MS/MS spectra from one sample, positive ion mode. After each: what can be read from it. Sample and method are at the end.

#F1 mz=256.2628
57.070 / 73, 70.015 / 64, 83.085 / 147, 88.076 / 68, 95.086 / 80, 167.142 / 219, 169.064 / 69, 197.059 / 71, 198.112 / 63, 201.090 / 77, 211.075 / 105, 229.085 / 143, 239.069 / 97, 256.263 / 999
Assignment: C16H34NO+; most likely C16H33NO as [M+H]+. No structure assigned. tR 469 s.

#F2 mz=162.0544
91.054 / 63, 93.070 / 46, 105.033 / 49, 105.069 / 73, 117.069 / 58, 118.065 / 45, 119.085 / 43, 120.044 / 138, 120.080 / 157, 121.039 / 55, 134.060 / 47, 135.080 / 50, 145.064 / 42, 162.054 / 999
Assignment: C9H8NO2+; most likely C9H7NO2 as [M+H]+. No structure assigned. tR 458 s.

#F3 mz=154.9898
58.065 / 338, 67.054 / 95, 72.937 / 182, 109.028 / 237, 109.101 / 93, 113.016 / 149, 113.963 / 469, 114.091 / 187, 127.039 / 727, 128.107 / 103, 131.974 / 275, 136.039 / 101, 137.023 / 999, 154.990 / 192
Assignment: Reads as iron adduct ion (FeC4H7N2O+). A better scan would help confirm this. (p = 0.91). tR 446 s.

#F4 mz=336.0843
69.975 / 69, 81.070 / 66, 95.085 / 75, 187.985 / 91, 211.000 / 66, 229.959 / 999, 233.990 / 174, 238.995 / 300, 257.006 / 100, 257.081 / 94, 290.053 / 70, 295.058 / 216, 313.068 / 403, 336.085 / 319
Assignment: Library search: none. Formula: undetermined. Low-mass fragments fit 95.085 C7H11+, 81.070 C6H9+. tR 469 s.

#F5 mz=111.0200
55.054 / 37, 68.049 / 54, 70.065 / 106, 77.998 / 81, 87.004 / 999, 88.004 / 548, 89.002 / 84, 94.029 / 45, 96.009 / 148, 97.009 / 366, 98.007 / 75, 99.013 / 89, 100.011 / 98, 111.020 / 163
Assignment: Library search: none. Formula: undetermined. tR 451 s.

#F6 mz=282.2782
57.070 / 92 (C4H9+), 69.070 / 148 (C5H9+), 71.085 / 77 (C5H11+), 81.070 / 124 (C6H9+), 83.085 / 159 (C6H11+), 95.085 / 118 (C7H11+), 97.101 / 153 (C7H13+), 111.117 / 85 (C8H15+), 121.101 / 78 (C9H13+), 135.117 / 79 (C10H15+), 242.076 / 371, 247.241 / 82 (C18H31+ (H2O + NH3 lost)), 265.252 / 78 (C18H33O+ (NH3 lost)), 282.278 / 999 (C18H36NO+ (precursor))
Assignment: Composition C18H36NO+; not identified further. Likely class: Fatty Acyls. (p = 0.99). tR 467 s.

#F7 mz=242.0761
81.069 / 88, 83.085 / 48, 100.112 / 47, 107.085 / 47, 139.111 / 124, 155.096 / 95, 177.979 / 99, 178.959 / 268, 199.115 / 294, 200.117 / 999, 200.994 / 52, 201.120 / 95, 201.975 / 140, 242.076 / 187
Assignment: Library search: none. Formula: undetermined. tR 445 s.

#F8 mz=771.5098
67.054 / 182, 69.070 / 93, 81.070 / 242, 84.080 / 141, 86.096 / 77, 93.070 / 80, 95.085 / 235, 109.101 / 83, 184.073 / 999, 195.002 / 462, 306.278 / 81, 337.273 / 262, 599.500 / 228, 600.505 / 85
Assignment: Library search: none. Formula: undetermined. Low-mass fragments fit 109.101 C8H13+, 95.085 C7H11+, 93.070 C7H9+, 86.096 C5H12N+, 84.080 C5H10N+, 81.070 C6H9+, 69.070 C5H9+, 67.054 C5H7+. tR 472 s.

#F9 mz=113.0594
53.002 / 23, 67.054 / 26, 68.049 / 27, 69.033 / 705 (C4H5O+ (C2H4O lost)), 69.070 / 29 (C5H9+ (CO2 lost)), 70.029 / 49, 70.065 / 44, 79.054 / 43, 89.002 / 31, 96.008 / 26, 96.081 / 84, 98.007 / 27, 99.006 / 19, 113.059 / 999 (C6H9O2+ (precursor))
Assignment: Tentatively (Hydroxyethyl)methacrylate, C=C(C)C(=O)OCCO (C6H10O3, [M+H-H2O]+). (p = 0.67). tR 446 s.
Structure candidates for C6H10O3 [M+H-H2O]+, most likely first: (Hydroxyethyl)methacrylate, C=C(C)C(=O)OCCO (0.67); other (0.33)

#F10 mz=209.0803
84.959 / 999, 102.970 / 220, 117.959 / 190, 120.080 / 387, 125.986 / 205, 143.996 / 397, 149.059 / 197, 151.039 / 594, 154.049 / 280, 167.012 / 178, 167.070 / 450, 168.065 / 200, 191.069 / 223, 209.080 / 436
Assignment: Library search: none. Formula: undetermined. Neutral losses: H2O to 191.069, C2H2O to 167.070, C2H4O2 to 149.059. Low-mass fragments fit 154.049 C7H8NO3+. tR 469 s.

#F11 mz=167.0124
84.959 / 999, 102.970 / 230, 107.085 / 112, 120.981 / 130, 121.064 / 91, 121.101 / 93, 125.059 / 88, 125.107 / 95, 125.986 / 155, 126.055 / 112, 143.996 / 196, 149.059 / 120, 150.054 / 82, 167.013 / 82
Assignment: Tentative composition C11H3O2+. Possibly formed in the source. tR 471 s.

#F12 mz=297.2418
67.054 / 533 (C5H7+), 69.070 / 300 (C5H9+), 71.085 / 729 (C5H11+), 81.070 / 781 (C6H9+), 83.085 / 338 (C6H11+), 93.070 / 303 (C7H9+), 95.085 / 869 (C7H11+), 97.101 / 334 (C7H13+), 99.080 / 598 (C6H11O+), 109.101 / 483 (C8H13+), 135.117 / 302 (C10H15+), 147.117 / 386 (C11H15+), 256.263 / 999, 279.231 / 450 (C18H31O2+ (H2O lost))
Assignment: Composition C18H33O3+; not identified further. (p = 1.00). tR 445 s.

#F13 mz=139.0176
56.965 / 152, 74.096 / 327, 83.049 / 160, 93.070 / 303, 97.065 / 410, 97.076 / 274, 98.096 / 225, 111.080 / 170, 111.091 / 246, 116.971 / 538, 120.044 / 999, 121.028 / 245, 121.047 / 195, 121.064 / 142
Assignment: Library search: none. Formula: undetermined. tR 457 s.

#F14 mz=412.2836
143.085 / 91 (C11H11+), 170.117 / 143 (C9H16NO2+), 182.117 / 700 (C10H16NO2+), 196.096 / 94 (C10H14NO3+), 196.132 / 60 (C11H18NO2+), 213.163 / 140 (C16H21+), 214.107 / 999, 217.194 / 67 (C16H25+), 224.164 / 78 (C13H22NO2+), 225.163 / 112 (C17H21+), 231.174 / 71 (C16H23O+), 384.289 / 93 (C25H38NO2+ (CO lost)), 394.273 / 284 (C26H36NO2+ (H2O lost)), 412.283 / 672 (C26H38NO3+ (precursor))
Assignment: Composition C26H38NO3+; not identified further. (p = 0.99). tR 459 s.

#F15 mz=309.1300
59.049 / 6 (C3H7O+), 69.070 / 14 (C5H9+), 71.085 / 6 (C5H11+), 83.085 / 6 (C6H11+), 98.060 / 23, 109.101 / 10 (C8H13+), 191.070 / 6 (C11H11O3+), 207.065 / 13 (C11H11O4+), 231.064 / 6, 245.081 / 11, 265.106 / 6, 273.075 / 13, 291.195 / 12, 309.130 / 999 (C14H22NaO6+ (precursor))
Assignment: Tentative composition C14H22NaO6+. A better scan would help confirm this. (p = 0.71). tR 449 s.

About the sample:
Instrument: Q Exactive
Sample: run type: standard; extract: ethyl acetate; method: C18 reverse phase, positive ESI, Q Exactive; material: altertoxin II
Dataset: Chemical and Genetic Fungal Diversity
Accession: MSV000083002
